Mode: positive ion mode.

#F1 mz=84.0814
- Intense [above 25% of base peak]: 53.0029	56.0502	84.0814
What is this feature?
Best ion formula, uncertain: C5H10N+. Eluted at 4.1 min.

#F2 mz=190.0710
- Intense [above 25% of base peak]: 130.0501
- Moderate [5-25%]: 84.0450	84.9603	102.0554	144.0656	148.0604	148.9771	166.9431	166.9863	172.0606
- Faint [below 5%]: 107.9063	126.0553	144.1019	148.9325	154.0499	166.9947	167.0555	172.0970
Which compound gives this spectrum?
[M+H]+ of C7H11NO5, probably N-acetyl-dl-glutamic acid, CC(=O)NC(CCC(=O)O)C(=O)O. Class: Carboxylic acids and derivatives. Eluted at 4.1 min.
Peak formulas, by exact mass: 172.0606: C7H10NO4+ (H2O lost) | 148.0604: C5H10NO4+ (C2H2O lost) | 144.0656: C6H10NO3+ (CH2O2 lost) | 130.0501: C5H8NO3+ (piece *CC(NC(C)=O)C(=O)O) | 102.0554: C4H8NO2+ (C3H4O3 lost) | 84.0450: C4H6NO+
Ranked candidates for C7H11NO5 [M+H]+: N-acetyl-dl-glutamic acid, CC(=O)NC(CCC(=O)O)C(=O)O 0.88 | none of these 0.12

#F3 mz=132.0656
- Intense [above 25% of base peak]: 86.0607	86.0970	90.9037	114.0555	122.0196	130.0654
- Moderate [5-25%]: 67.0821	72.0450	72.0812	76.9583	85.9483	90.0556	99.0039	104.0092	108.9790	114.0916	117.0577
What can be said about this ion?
Ion C5H10NO3+, likely [M+H]+ of C5H9NO3; structure open. Eluted at 4.1 min.

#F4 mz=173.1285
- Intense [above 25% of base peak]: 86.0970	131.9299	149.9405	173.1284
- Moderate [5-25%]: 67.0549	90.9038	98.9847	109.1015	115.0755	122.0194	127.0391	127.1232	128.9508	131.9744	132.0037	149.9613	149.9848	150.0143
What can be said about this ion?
Ion formula C8H17N2O2+; adduct and structure open. A better scan would help confirm this. Eluted at 4.1 min.

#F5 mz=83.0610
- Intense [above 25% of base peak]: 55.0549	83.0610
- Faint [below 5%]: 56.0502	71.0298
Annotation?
Ion C4H7N2+, likely [M+H]+ of C4H6N2; structure open. Eluted at 4.2 min.

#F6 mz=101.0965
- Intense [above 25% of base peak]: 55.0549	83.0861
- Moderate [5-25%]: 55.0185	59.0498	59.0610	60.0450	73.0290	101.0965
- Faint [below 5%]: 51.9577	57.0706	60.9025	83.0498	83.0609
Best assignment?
Ion C6H13O+, likely [M+H]+ of C6H12O; structure open. Eluted at 4.2 min.
Peak formulas, by exact mass: 101.0965: C6H13O+ (precursor) | 83.0861: C6H11+ (H2O lost) | 59.0498: C3H7O+ (C3H6 lost) | 57.0706: C4H9+ (C2H4O lost) | 55.0549: C4H7+ (C2H6O lost)
Ranked candidates for C6H12O [M+H]+: Ethyl isopropyl ketone, CCC(=O)C(C)C 0.12 | Methyl isobutyl ketone, CC(=O)CC(C)C 0.03 | none of these 0.85

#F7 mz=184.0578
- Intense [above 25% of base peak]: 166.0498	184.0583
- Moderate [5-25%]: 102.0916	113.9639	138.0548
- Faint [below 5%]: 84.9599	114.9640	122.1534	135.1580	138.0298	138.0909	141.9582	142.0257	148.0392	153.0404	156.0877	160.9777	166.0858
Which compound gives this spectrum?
Ion formula C6H11NNaO4+; adduct and structure open. Another ion of the same compound would help confirm this. Eluted at 4.2 min.

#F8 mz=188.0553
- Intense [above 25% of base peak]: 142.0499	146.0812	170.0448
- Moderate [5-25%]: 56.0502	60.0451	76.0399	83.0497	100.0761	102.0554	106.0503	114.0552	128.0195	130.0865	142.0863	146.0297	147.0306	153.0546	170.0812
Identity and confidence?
Best ion formula, uncertain: C7H10NO5+. Eluted at 4.2 min.
Peak formulas, by exact mass: 170.0448: C7H8NO4+ (H2O lost) | 142.0499: C6H8NO3+ (CH2O2 lost) | 114.0552: C5H8NO2+ (C2H2O3 lost) | 106.0503: C3H8NO3+ (C4H2O2 lost) | 102.0554: C4H8NO2+ (C3H2O3 lost) | 100.0761: C5H10NO+ (C2O4 lost) | 83.0497: C5H7O+ | 76.0399: C2H6NO2+ | 60.0451: C2H6NO+ | 56.0502: C3H6N+

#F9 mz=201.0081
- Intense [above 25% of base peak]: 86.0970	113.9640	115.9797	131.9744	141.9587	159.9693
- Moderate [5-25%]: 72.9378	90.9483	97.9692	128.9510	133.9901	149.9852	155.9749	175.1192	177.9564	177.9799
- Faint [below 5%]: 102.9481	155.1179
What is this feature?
Likely inorganic or metal-containing ion. Eluted at 4.2 min.

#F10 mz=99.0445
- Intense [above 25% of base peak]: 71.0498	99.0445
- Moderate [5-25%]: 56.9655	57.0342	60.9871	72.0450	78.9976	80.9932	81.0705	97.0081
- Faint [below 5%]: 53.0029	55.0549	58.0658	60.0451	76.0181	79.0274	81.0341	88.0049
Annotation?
Precursor loses CO to 71.0498, C2H2O to 57.0342. Small ions: 71.0498 C4H7O+, 57.0342 C3H5O+. Eluted at 4.2 min.

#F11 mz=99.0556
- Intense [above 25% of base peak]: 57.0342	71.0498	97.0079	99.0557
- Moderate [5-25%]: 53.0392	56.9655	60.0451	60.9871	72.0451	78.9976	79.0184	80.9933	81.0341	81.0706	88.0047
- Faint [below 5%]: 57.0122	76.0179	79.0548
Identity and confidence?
Best ion formula, uncertain: C4H7N2O+. May be an in-source fragment. Eluted at 4.2 min.

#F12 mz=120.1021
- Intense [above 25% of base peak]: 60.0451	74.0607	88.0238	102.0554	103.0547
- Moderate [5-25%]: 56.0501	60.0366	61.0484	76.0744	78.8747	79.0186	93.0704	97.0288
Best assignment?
Best ion formula, uncertain: C5H14NO2+. The call may need more than this one scan. Eluted at 4.2 min.

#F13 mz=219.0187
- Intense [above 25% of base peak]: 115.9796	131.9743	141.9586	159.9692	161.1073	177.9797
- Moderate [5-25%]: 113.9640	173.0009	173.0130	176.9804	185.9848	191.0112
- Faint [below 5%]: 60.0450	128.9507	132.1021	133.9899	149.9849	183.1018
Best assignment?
Likely inorganic or metal-containing ion. Eluted at 4.2 min.

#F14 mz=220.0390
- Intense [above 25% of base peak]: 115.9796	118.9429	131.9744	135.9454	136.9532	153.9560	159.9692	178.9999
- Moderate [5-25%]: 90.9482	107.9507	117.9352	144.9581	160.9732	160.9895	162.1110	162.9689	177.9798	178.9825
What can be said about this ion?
Likely inorganic or metal-containing ion. Eluted at 4.2 min.

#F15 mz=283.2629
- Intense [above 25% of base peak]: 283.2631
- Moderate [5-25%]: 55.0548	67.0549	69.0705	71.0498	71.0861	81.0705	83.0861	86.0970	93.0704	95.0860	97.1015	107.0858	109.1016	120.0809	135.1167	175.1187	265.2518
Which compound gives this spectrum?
Small ions: 109.1016 C8H13+, 97.1015 C7H13+, 95.0860 C7H11+, 83.0861 C6H11+, 81.0705 C6H9+, 71.0861 C5H11+, 71.0498 C4H7O+, 69.0705 C5H9+, 67.0549 C5H7+, 55.0548 C4H7+. Eluted at 4.2 min.

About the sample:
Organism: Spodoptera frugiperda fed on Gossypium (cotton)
MS platform: Q Exactive
Preparation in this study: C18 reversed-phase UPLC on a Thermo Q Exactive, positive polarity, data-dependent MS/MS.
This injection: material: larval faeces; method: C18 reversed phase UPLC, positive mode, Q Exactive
Data set: Massive Cotton pos gutcontent faeces
